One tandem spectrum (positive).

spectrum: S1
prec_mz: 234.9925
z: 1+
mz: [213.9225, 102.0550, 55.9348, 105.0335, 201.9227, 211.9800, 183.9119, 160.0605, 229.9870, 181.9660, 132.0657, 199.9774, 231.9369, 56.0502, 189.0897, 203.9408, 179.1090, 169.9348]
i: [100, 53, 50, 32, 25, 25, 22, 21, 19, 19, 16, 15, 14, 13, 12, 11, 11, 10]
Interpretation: Reads as iron adduct ion (FeC6H12N2O2Cl+). Elutes at 143 s.

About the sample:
Species: Homo sapiens
Acquired on: Q Exactive
Preparation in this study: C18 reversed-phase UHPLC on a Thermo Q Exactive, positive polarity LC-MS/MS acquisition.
Method: C18 RP-UHPLC, positive mode, Q Exactive
Material: blood plasma
Project: ONR HumanStudy
Keywords: Sleep
Accession: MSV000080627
